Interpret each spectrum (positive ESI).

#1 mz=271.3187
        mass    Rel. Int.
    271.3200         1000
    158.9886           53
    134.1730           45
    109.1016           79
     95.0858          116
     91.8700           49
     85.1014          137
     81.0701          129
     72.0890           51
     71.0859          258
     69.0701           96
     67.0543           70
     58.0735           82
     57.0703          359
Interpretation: Ion formula C18H40N+; adduct and structure open. Class: Organonitrogen compounds. The selected precursor is its M+1 isotope peak. RT 10.5 min. CE 35.

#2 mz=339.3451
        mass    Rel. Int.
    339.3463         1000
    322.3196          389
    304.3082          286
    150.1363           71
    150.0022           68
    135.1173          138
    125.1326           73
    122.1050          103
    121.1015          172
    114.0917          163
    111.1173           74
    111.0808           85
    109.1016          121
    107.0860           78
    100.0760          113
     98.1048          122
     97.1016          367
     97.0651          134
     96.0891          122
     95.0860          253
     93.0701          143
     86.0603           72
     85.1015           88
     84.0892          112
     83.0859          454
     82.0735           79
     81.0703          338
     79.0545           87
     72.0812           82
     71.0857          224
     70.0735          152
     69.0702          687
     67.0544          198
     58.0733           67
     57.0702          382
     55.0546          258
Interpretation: [M+H]+ of FA 22:1 amide, C22H43NO. The selected precursor is its M+1 isotope peak. RT 10.5 min. CE 35.

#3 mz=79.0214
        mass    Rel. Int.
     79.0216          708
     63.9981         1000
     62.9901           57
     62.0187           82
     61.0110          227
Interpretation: Likely Dimethyl sulfoxide, C[S+](C)[O-] (C2H6OS, [M+H]+). This scan alone may not settle the call. RT 10.6 min. CE 35.
Peak formulas, by exact mass: 61.0110 C2H5S+ | 62.9901 CH3OS+ | 79.0216 C2H7OS+ (precursor)
Ranked candidates for C2H6OS [M+H]+: Dimethyl sulfoxide, C[S+](C)[O-] 0.84 | other 0.16

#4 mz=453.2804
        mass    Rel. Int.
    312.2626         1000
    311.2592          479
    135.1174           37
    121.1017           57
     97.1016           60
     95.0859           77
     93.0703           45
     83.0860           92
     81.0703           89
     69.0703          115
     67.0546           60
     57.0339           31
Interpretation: Ion formula C21H43NO7P+; adduct and structure open. The selected precursor is its M+1 isotope peak. RT 10.5 min. CE 35.

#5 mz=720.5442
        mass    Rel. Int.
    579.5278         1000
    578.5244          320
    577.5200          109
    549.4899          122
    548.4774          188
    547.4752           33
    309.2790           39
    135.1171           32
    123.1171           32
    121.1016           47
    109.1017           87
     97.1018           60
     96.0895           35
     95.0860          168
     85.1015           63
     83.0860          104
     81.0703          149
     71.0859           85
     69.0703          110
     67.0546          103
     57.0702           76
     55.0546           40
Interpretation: Ion formula probably C39H77NO8P+. The selected precursor is its M+2 isotope peak. RT 10.5 min. CE 35.

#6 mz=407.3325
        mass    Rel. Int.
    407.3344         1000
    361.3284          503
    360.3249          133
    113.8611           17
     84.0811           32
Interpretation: Ion formula C23H45NNaO3+; adduct and structure open. The selected precursor is its M+1 isotope peak. RT 10.5 min. CE 35.

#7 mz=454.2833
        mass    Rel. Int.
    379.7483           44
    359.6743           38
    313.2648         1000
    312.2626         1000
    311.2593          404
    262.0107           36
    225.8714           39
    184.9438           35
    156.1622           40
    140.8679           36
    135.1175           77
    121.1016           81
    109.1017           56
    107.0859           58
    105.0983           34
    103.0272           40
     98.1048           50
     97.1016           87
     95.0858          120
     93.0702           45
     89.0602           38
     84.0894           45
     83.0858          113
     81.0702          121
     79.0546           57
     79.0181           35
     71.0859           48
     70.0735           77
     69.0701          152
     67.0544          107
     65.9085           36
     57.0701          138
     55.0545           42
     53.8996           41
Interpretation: Losses from the precursor: C2H8NO4P to 313.2648. Small ions: 135.1175 C10H15+, 121.1016 C9H13+, 109.1017 C8H13+, 107.0859 C8H11+, 97.1016 C7H13+, 95.0858 C7H11+, 83.0858 C6H11+, 81.0702 C6H9+, 79.0546 C6H7+, 69.0701 C5H9+, 67.0544 C5H7+, 57.0701 C4H9+. RT 10.6 min. CE 35.

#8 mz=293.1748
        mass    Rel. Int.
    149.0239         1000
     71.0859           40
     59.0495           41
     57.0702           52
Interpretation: [M+H]+ of C17H24O4; a weak lead is 2-nonoxycarbonylbenzoic acid, CCCCCCCCCOC(=O)c1ccccc1C(=O)O or something close to it. Class: Benzene and substituted derivatives. RT 10.5 min. CE 35.
Peak formulas, by exact mass: 57.0702 C4H9+ | 59.0495 C3H7O+ | 149.0239 C8H5O3+
Ranked candidates for C17H24O4 [M+H]+: monoisononyl phthalate, CC(C)CCCCCCOC(=O)c1ccccc1C(=O)O 0.18 | 2-nonoxycarbonylbenzoic acid, CCCCCCCCCOC(=O)c1ccccc1C(=O)O 0.17 | other 0.65

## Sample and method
Source: Vibrio cholerae
Acquired on: Thermo Fusion Orbitrap
Sample: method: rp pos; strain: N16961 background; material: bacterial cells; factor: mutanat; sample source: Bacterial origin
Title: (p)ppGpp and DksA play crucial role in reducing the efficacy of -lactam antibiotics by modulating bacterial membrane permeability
